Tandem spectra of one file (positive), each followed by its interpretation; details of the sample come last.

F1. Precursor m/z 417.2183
155.0819:999[C7H11N2O2+] 127.0870:418[C6H11N2O+] 70.0653:214[C4H8N+] 120.0851:185 244.1674:111 156.0862:92 274.1602:90[C20H20N+] 116.0747:75 228.1084:74 128.0924:73 213.1330:57[C9H17N4O2+] 322.1455:57[C20H20NO3+ (CH9N3O2 lost)] 189.0906:54[C12H13O2+] 370.1766:53[C20H24N3O4+ (CH5NO lost)] 129.0989:47 148.0926:47 166.0921:47 165.0587:46
-> C21H29N4O5+; most likely C21H28N4O5 as [M+H]+. No structure assigned. Likely class: Polypeptides. A better scan would help confirm this. Observed at 2.4 min.
Ranked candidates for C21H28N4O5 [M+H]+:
NCC(=O)N1CCCC1C(=O)NC(Cc1ccccc1)C(=O)N1CCCC1C(=O)O (in silico), p=12%
other, p=88%

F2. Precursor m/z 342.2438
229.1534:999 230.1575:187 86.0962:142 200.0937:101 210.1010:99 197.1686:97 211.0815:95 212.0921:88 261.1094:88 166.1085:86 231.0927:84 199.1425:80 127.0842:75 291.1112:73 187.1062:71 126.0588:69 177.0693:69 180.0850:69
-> Ion formula probably C22H32NO2+. A better scan would help confirm this. Much of the strong signal is not assigned to this ion. Observed at 2.4 min.

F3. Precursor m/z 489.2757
233.1276:999[C13H17N2O2+] 183.1495:875[C10H19N2O+] 211.1435:618[C11H19N2O2+] 261.1243:545 136.0773:529[C8H10NO+] 279.1361:428 263.1379:288 234.1293:215 116.0722:199[C5H10NO2+] 70.0661:192[C4H8N+] 376.1853:159[C19H26N3O5+] 341.1859:138 245.1276:118[C14H17N2O2+] 86.0962:117[C5H12N+] 374.2100:112 120.0842:110 277.1237:75 137.0815:71
-> [M+H]+ of C25H36N4O6; a weak lead is CC(C)CC(N)C(=O)N1CCCC1C(=O)NC(Cc1ccc(O)cc1)C(=O)N1CCCC1C(=O)O or something close to it. A better scan would help confirm this. Observed at 2.5 min.
Ranked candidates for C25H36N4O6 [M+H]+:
CC(C)CC(N)C(=O)N1CCCC1C(=O)NC(Cc1ccc(O)cc1)C(=O)N1CCCC1C(=O)O, p=24%
CCC(C)C(N)C(=O)N1CCCC1C(=O)NC(Cc1ccc(O)cc1)C(=O)N1CCCC1C(=O)O (in silico), p=4%
other, p=72%

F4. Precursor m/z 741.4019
230.1144:999 512.2866:387 365.2188:296 484.2901:296 741.3945:265[C36H53N8O9+ precursor] 337.2267:239 183.1477:203 497.2634:175 240.1742:169[C17H22N+] 252.1352:167 513.2780:144 231.1172:126 245.1269:123 217.1388:120[C7H17N6O2+] 155.0834:118 415.2262:111 120.0843:110 594.3308:100
-> [M+H]+ of C36H52N8O9; a weak lead is CCC(C)C(NC(=O)C1CCCN1C(=O)CNC(=O)C1CCCN1C(=O)C(N)Cc1ccccc1)C(=O)N1CCCC1C(=O)NC(CC(N)=O)C(=O)O or something close to it. Observed at 2.6 min.
Ranked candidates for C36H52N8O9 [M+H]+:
CCC(C)C(NC(=O)C1CCCN1C(=O)CNC(=O)C1CCCN1C(=O)C(N)Cc1ccccc1)C(=O)N1CCCC1C(=O)NC(CC(N)=O)C(=O)O, p=60%
CC(C)CC(NC(=O)C1CCCN1C(=O)CNC(=O)C1CCCN1C(=O)C(N)Cc1ccccc1)C(=O)N1CCCC1C(=O)NC(CC(N)=O)C(=O)O (in silico), p=3%
other, p=37%

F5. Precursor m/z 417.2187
155.0820:999[C7H11N2O2+] 127.0871:868[C6H11N2O+] 116.0725:197 120.0789:170[C8H10N+] 70.0663:125[C4H8N+] 217.1337:103[C13H17N2O+] 274.1575:69 244.1595:64 86.0962:61[C5H12N+] 138.1357:59 245.1291:59[C14H17N2O2+] 128.0893:58 330.0020:54 255.1159:48 302.1553:43 304.1277:43[C15H18N3O4+] 156.0826:41 284.1389:39
-> Ion formula probably C21H29N4O5+. A better scan would help confirm this. Observed at 2.5 min.
Ranked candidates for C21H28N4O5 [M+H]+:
NC(Cc1ccccc1)C(=O)N1CCCC1C(=O)NCC(=O)N1CCCC1C(=O)O, p=20%
NCC(=O)N1CCCC1C(=O)NC(Cc1ccccc1)C(=O)N1CCCC1C(=O)O (in silico), p=4%
other, p=76%

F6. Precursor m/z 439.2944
326.2083:999 183.1525:652 229.1560:635 211.1421:524 217.1156:169 86.0962:137[C5H12N+] 234.1092:137[C8H16N3O5+] 342.1422:122 120.0493:111 230.1423:108 70.0683:102 126.0516:102 155.1162:102[C8H15N2O+] 213.1233:99[C10H17N2O3+] 209.1413:93 173.9960:90 338.6848:90 169.1311:84
-> Ion formula probably C22H39N4O5+. Observed at 2.4 min.
Ranked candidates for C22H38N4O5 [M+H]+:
CC(C)CC(N)C(=O)N1CCCC1C(=O)N1CCCC1C(=O)NC(CC(C)C)C(=O)O, p=5%
CCC(C)C(N)C(=O)N1CCCC1C(=O)N1CCCC1C(=O)NC(C(=O)O)C(C)CC (in silico), p=4%
CCC(C)C(NC(=O)C1CCCN1C(=O)C1CCCN1C(=O)C(N)CC(C)C)C(=O)O (in silico), p=3%
other, p=88%

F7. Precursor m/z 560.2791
245.1147:999 169.0990:269[C8H13N2O2+] 141.1034:210[C7H13N2O+] 316.1650:102 246.1157:84 392.1872:73[C24H26NO4+] 70.0631:61 120.0831:50 360.1886:49 263.1422:45[C19H19O+] 148.0616:43 298.1562:41 217.1265:36
-> Likely CC(N)C(=O)N1CCCC1C(=O)NC(Cc1ccccc1)C(=O)N1CCCC1C(=O)NC(CCC(=O)O)C(=O)O or a close isomer (C27H37N5O8, [M+H]+). Likely class: Polypeptides. Observed at 2.4 min.
Ranked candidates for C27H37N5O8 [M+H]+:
CC(N)C(=O)N1CCCC1C(=O)NC(Cc1ccccc1)C(=O)N1CCCC1C(=O)NC(CCC(=O)O)C(=O)O, p=76%
other, p=24%

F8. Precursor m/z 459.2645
263.1412:999 360.1946:404 169.1336:215[C9H17N2O+] 361.1935:140[C23H25N2O2+ (CH10N2O3 lost)] 264.1422:137 70.0645:133[C4H8N+] 197.1316:121[C15H17+] 170.1349:80 166.0853:64[C9H12NO2+] 195.1120:58[C10H15N2O2+] 98.0625:37 362.1961:32 126.0581:32 245.1265:31
-> Ion formula probably C24H35N4O5+. A better scan would help confirm this. Observed at 2.5 min.

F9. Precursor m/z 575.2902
428.2129:999 217.1328:573[C13H17N2O+] 245.1273:498 331.1629:448 120.0823:275[C8H10N+] 226.1169:264 234.1085:154[C8H16N3O5+] 429.2170:136 198.1235:104[C9H16N3O2+] 218.1369:102 332.1636:102 230.1147:91[C9H16N3O4+] 216.0984:85[C8H14N3O4+] 195.1145:85 342.1860:70 323.1705:65 314.1345:62[C13H20N3O6+] 430.2113:62
-> [M+H]+ of C27H38N6O8; a weak lead is NC(=O)CCC(NC(=O)C1CCCN1C(=O)C1CCCN1C(=O)C(N)Cc1ccccc1)C(=O)NC(CO)C(=O)O or something close to it. A better scan would help confirm this. Observed at 2.3 min.
Ranked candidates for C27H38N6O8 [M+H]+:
NC(=O)CCC(NC(=O)C1CCCN1C(=O)C1CCCN1C(=O)C(N)Cc1ccccc1)C(=O)NC(CO)C(=O)O, p=54%
other, p=46%

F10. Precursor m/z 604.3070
261.1260:999 326.1723:867 233.1307:661 227.1033:591[C10H15N2O4+] 197.1305:522 169.1348:498[C9H17N2O+] 489.2352:423[C24H33N4O7+] 136.0779:410 360.1957:391 441.2313:195 116.0726:180 327.1716:165 490.2403:150 229.1198:139 461.2380:138 245.1151:121 262.1243:120[C18H16NO+] 342.1823:118[C19H24N3O3+]
-> Likely beta-casochemotide-1, CC(C)C(NC(=O)C1CCCN1C(=O)C(N)Cc1ccc(O)cc1)C(=O)NC(CCC(=O)O)C(=O)N1CCCC1C(=O)O or a close isomer (C29H41N5O9, [M+H]+). Likely class: Polypeptides. Observed at 2.3 min.
Ranked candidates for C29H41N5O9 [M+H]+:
beta-casochemotide-1, CC(C)C(NC(=O)C1CCCN1C(=O)C(N)Cc1ccc(O)cc1)C(=O)NC(CCC(=O)O)C(=O)N1CCCC1C(=O)O, p=74%
other, p=26%

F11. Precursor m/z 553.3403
229.1555:999[C11H21N2O3+] 212.1048:493 211.1433:396[C11H19N2O2+] 183.1515:307 325.1862:229 309.1422:194 326.1839:179[C14H24N5O4+] 440.2482:174[C20H34N5O6+] 244.1296:152[C10H18N3O4+] 343.1973:130 195.0772:107[C9H11N2O3+] 239.1490:106 184.1094:95 230.1488:85[C10H20N3O3+] 86.0962:84[C5H12N+] 87.0569:75[C3H7N2O+] 98.0590:75[C5H8NO+] 264.1371:72
-> C26H45N6O7+; most likely C26H44N6O7 as [M+H]+. No structure assigned. A better scan would help confirm this. Observed at 2.5 min.
Ranked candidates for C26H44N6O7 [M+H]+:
CC(C)CC(N)C(=O)N1CCCC1C(=O)NC(C(=O)N1CCCC1C(=O)NC(CCC(N)=O)C(=O)O)C(C)C, p=30%
CCC(C)C(N)C(=O)N1CCCC1C(=O)NC(C(=O)N1CCCC1C(=O)NC(CCC(N)=O)C(=O)O)C(C)C (in silico), p=4%
other, p=66%

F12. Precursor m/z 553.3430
244.1310:999 211.1453:193[C11H19N2O2+] 147.0780:122[C5H11N2O3+] 183.1492:103[C10H19N2O+] 245.1328:90 227.1048:41 212.1476:31
-> [M+H]+ of C26H44N6O7; a weak lead is CC(C)CC(N)C(=O)N1CCCC1C(=O)NC(C(=O)N1CCCC1C(=O)NC(CCC(N)=O)C(=O)O)C(C)C or something close to it. Observed at 2.2 min.
Ranked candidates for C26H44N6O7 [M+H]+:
CC(C)CC(N)C(=O)N1CCCC1C(=O)NC(C(=O)N1CCCC1C(=O)NC(CCC(N)=O)C(=O)O)C(C)C, p=54%
CCC(C)C(N)C(=O)N1CCCC1C(=O)NC(C(=O)N1CCCC1C(=O)NC(CCC(N)=O)C(=O)O)C(C)C (in silico), p=7%
other, p=39%

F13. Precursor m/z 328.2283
229.1574:999[C16H21O+ (C5H9NO lost)] 215.1400:303 230.1584:192 183.1522:181 70.0638:176[C4H8N+] 213.1284:170[C15H17O+] 72.0756:98 209.1191:82 86.0944:81 276.1661:77 208.1138:71 116.0694:70[C5H10NO2+] 185.1632:68 326.1110:61 84.0795:59[C5H10N+] 216.1490:57 251.1504:53 238.0724:43
-> Ion formula probably C21H30NO2+. This spectrum alone may not be enough to confirm it. Observed at 2.2 min.
Ranked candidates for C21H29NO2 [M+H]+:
1-hydroxy-3-methyl-2-[(E)-undec-2-enyl]quinolin-4-one, CCCCCCCCC=CCc1c(C)c(=O)c2ccccc2n1O, p=6%
CCCCCCC=CCCCCc1cc(O)c2ccccc2[n+]1[O-] (in silico), p=6%
other, p=88%

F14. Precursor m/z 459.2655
263.1408:999 360.1933:501[C19H26N3O4+ (C5H9NO lost)] 169.1353:291[C9H17N2O+] 361.1919:192[C23H25N2O2+ (CH10N2O3 lost)] 197.1293:164[C10H17N2O2+] 70.0645:95[C4H8N+] 264.1483:87[C17H18N3+] 126.0593:37 348.1870:34 229.1538:32
-> Ion formula probably C24H35N4O5+. A better scan would help confirm this. Observed at 2.5 min.

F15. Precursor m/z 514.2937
284.1231:999 415.2159:901[C18H31N4O7+ (C5H9NO lost)] 155.0826:668[C7H11N2O2+] 197.1272:305[C10H17N2O2+] 187.0736:284 127.0890:236 256.1306:212 243.1358:210 169.1335:194[C9H17N2O+] 416.2209:161 514.2862:156[C23H40N5O8+ precursor] 383.1970:149 318.1645:146 229.1593:145[C16H21O+] 244.1394:141[C9H18N5O3+] 254.1550:140[C17H20NO+] 397.2086:138[C18H29N4O6+] 159.0775:120[C6H11N2O3+]
-> C23H40N5O8+; most likely C23H39N5O8 as [M+H]+. No structure assigned. A better scan would help confirm this. Observed at 2.3 min.

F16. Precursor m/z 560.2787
245.1156:999 169.0980:239[C8H13N2O2+] 316.1667:116 246.1175:100 141.1038:88[C7H13N2O+] 392.1772:77 217.1353:53[C13H17N2O+] 263.1404:47 170.1007:39 120.0819:33
-> Likely CC(N)C(=O)N1CCCC1C(=O)NC(Cc1ccccc1)C(=O)N1CCCC1C(=O)NC(CCC(=O)O)C(=O)O or a close isomer (C27H37N5O8, [M+H]+). Likely class: Polypeptides. Observed at 2.4 min.
Ranked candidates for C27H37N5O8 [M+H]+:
CC(N)C(=O)N1CCCC1C(=O)NC(Cc1ccccc1)C(=O)N1CCCC1C(=O)NC(CCC(=O)O)C(=O)O, p=77%
other, p=23%

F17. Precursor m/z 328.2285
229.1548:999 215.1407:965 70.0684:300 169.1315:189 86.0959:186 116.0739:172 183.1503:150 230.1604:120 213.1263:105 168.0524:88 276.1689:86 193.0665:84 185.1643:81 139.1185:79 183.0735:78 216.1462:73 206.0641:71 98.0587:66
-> Ion formula probably C21H30NO2+. This spectrum alone may not be enough to confirm it. Much of the strong signal is not assigned to this ion. Observed at 2.2 min.

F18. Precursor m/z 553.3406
244.1316:999 211.1452:545[C11H19N2O2+] 245.1176:295 229.1557:285[C11H21N2O3+] 183.1524:223 212.1181:177[C13H14N3+] 147.0755:166[C5H11N2O3+] 136.0760:135[C8H10NO+] 343.1949:102 325.1939:85[C13H29N2O7+] 213.1168:68[C5H17N4O5+] 309.1334:68 187.0714:51 370.2380:50[C23H32NO3+] 169.1324:46[C9H17N2O+] 184.1474:46 239.1459:45[C6H19N6O4+] 155.0844:43[C12H11+]
-> C26H45N6O7+; most likely C26H44N6O7 as [M+H]+. No structure assigned. A better scan would help confirm this. Observed at 2.3 min.

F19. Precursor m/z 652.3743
314.1698:999 217.1217:423 339.1999:244 321.1958:175 634.3497:125[C30H48N7O8+ (H2O lost)] 340.2061:121 315.1717:119 322.1770:113 419.2336:105 252.1714:104[C13H22N3O2+] 208.1098:95 213.1258:95 218.1220:89 323.1799:74 244.1252:66[C5H18N5O6+] 229.1486:65 198.1269:63[C14H16N+] 227.1010:60
-> C30H50N7O9+; most likely C30H49N7O9 as [M+H]+. No structure assigned. Likely class: Polypeptides. Observed at 2.2 min.
Ranked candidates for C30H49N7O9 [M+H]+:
CC(C)CC(NC(=O)C1CCCN1C(=O)C(N)CCC(N)=O)C(=O)N1CCCC1C(=O)N1CCCC1C(=O)NC(C(=O)O)C(C)O (in silico), p=13%
other, p=87%

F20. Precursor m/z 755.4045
229.1559:999 212.1030:739[C9H14N3O3+] 440.2494:522 184.1105:120[C13H14N+] 441.2511:115 213.1056:84 230.1566:80 316.1502:62 527.2404:57 167.0828:54[C8H11N2O2+] 309.1508:51 203.0648:47 226.1189:46[C10H16N3O3+] 343.1994:46 413.2013:42 195.0769:42[C9H11N2O3+] 300.1194:42 423.2243:38
-> C33H55N8O12+; most likely C33H54N8O12 as [M+H]+. No structure assigned. Observed at 2.6 min.

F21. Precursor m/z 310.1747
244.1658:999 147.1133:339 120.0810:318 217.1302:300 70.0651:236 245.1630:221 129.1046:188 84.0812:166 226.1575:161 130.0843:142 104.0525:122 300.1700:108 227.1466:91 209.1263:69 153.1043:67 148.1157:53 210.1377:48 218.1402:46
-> Ion formula probably C19H21FN3+. A better scan would help confirm this. Much of the strong signal is not assigned to this ion. Observed at 2.4 min.

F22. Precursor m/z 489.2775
233.1300:999 211.1444:714[C11H19N2O2+] 183.1494:678[C10H19N2O+] 136.0764:473[C8H10NO+] 261.1247:451 279.1389:258[C19H19O2+] 263.1399:253 376.1830:148[C19H26N3O5+] 234.1300:136[C17H16N+] 374.2011:130 116.0714:121[C5H10NO2+] 245.1281:110[C14H17N2O2+] 184.1518:75 212.1502:73 262.1212:68 375.2055:65 280.1406:52 70.0642:51[C4H8N+]
-> C25H37N4O6+; most likely C25H36N4O6 as [M+H]+. No structure assigned. A better scan would help confirm this. Observed at 2.5 min.
Ranked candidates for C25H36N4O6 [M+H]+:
CC(C)CC(N)C(=O)N1CCCC1C(=O)NC(Cc1ccc(O)cc1)C(=O)N1CCCC1C(=O)O, p=24%
CCC(C)C(N)C(=O)N1CCCC1C(=O)NC(Cc1ccc(O)cc1)C(=O)N1CCCC1C(=O)O (in silico), p=4%
other, p=72%

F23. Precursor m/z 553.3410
244.1309:999 147.0775:171[C5H11N2O3+] 211.1448:171[C11H19N2O2+] 183.1485:134[C10H19N2O+] 245.1317:93 292.1990:68 70.0660:50[C4H8N+] 197.1267:49 310.2090:38 227.1026:37 440.2501:31
-> [M+H]+ of C26H44N6O7; a weak lead is CC(C)CC(N)C(=O)N1CCCC1C(=O)NC(C(=O)N1CCCC1C(=O)NC(CCC(N)=O)C(=O)O)C(C)C or something close to it. Observed at 2.2 min.
Ranked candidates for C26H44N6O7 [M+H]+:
CC(C)CC(N)C(=O)N1CCCC1C(=O)NC(C(=O)N1CCCC1C(=O)NC(CCC(N)=O)C(=O)O)C(C)C, p=53%
CCC(C)C(N)C(=O)N1CCCC1C(=O)NC(C(=O)N1CCCC1C(=O)NC(CCC(N)=O)C(=O)O)C(C)C (in silico), p=7%
other, p=40%

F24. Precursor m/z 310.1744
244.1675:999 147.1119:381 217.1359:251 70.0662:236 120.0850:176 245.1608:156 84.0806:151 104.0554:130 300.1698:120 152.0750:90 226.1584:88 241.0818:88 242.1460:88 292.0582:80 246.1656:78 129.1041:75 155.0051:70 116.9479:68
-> Ion formula probably C19H21FN3+. A better scan would help confirm this. Much of the strong signal is not assigned to this ion. Observed at 2.3 min.

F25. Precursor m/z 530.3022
229.1549:999[C11H21N2O3+] 155.0829:409[C7H11N2O2+] 383.2306:314 286.1810:279[C18H24NO2+] 217.1366:242 127.0914:221 230.1564:120 284.1357:120[C11H18N5O4+] 120.0818:108[C8H10N+] 365.2250:108[C23H29N2O2+] 264.1123:97[C16H14N3O+] 299.0934:93[C17H15O5+] 116.0742:79 195.1066:79[C5H15N4O4+] 245.1297:79 256.1397:74[C10H18N5O3+] 376.2103:74[C21H30NO5+] 70.0662:72[C4H8N+]
-> [M+H]+ of C27H39N5O6; a weak lead is CCC(C)C(NC(=O)C1CCCN1C(=O)CNC(=O)C1CCCN1C(=O)C(N)Cc1ccccc1)C(=O)O or something close to it. Likely class: Polypeptides. Observed at 2.6 min.
Ranked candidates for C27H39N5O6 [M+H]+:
CCC(C)C(NC(=O)C1CCCN1C(=O)CNC(=O)C1CCCN1C(=O)C(N)Cc1ccccc1)C(=O)O, p=36%
CC(C)CC(NC(=O)C1CCCN1C(=O)CNC(=O)C1CCCN1C(=O)C(N)Cc1ccccc1)C(=O)O (in silico), p=8%
CCC(C)C(NC(=O)C1CCCN1C(=O)C(Cc1ccccc1)NC(=O)C1CCCN1C(=O)CN)C(=O)O, p=4%
other, p=52%

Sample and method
Species: Pseudomonas aeruginosa
MS platform: microTOF LC
Genotype: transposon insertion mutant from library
Strain: PA14
Extract: ethyl acetate/methanol
Title: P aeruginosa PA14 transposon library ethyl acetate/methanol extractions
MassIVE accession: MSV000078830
